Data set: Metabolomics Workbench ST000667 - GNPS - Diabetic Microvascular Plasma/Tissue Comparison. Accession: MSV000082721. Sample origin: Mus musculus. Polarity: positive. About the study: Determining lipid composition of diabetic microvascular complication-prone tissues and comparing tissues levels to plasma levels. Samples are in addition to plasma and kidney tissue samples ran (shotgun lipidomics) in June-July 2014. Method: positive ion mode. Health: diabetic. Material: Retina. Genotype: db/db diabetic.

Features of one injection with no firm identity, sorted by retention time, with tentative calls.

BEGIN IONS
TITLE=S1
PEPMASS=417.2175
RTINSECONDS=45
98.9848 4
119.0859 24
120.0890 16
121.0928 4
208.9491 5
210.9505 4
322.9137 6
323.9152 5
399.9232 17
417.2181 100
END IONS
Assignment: Small ions: 119.0859 C9H11+.

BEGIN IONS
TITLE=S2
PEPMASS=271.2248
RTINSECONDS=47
55.0614 25
85.0658 11 C5H9O+
95.0855 17 C7H11+
98.9865 19
121.1023 17
123.1167 23 C9H15+
135.1142 31
240.2381 30
253.2162 100 C16H29O2+ loss of H2O
254.1808 12
END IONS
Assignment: Likely formula C16H30O3 ([M+H]+, ion C16H31O3+). This scan alone may not settle the call. Confidence 0.86.
Candidates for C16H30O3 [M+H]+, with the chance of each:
  8-Oxohexadecanoic acid, CCCCCCCCC(=O)CCCCCCC(=O)O (0.07)
  4-keto palmitic acid, CCCCCCCCCCCCC(=O)CCC(=O)O (0.04)
  9-Oxohexadecanoic acid, CCCCCCCC(=O)CCCCCCCC(=O)O (0.03)
  something else (0.86)

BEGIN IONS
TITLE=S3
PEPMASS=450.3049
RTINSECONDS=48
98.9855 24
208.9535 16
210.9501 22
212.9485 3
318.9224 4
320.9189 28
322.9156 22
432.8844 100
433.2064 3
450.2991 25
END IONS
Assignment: Tentative composition C23H40N5O4+. This ion alone may not settle the call. Some main peaks are unassigned, so the spectrum may be mixed.

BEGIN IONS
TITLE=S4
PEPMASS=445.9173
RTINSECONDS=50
98.9852 22
208.9530 29 C3H8Cl2O4P+
318.9211 39
428.8897 100 C9H16Cl6O4P+ loss of NH3
445.9170 4 precursor
END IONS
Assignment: Likely Tris(1,3-dichloro-2-propyl) phosphate, O=P(OC(CCl)CCl)(OC(CCl)CCl)OC(CCl)CCl (C9H15Cl6O4P, [M+NH4]+). Confidence 0.74.
Candidates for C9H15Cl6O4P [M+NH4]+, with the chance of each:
  Tris(1,3-dichloro-2-propyl) phosphate, O=P(OC(CCl)CCl)(OC(CCl)CCl)OC(CCl)CCl (0.74)
  tris(2,3-dichloropropyl) phosphate, O=P(OCC(Cl)CCl)(OCC(Cl)CCl)OCC(Cl)CCl (0.07)
  something else (0.19)

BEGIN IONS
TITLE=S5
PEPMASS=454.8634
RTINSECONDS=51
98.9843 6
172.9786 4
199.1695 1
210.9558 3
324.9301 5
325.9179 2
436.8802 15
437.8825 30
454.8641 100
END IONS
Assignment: Likely inorganic or metal-containing ion. Confidence 0.80.

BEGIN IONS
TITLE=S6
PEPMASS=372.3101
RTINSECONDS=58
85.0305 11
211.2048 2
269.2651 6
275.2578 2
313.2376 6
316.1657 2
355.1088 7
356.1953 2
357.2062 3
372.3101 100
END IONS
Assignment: Ion formula C21H42NO4+; adduct and structure open.

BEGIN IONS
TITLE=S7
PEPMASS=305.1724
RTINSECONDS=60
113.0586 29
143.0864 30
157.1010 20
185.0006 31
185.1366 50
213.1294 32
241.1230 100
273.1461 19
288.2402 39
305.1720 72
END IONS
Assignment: Tentative composition C18H25O4+. This scan alone may not settle the call.

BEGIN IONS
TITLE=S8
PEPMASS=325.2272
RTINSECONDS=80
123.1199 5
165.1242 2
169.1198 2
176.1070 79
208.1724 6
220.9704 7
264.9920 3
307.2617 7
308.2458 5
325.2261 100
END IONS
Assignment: Ranked ion formulas (unconfirmed): C21H29N2O+ (31% of fragment height).
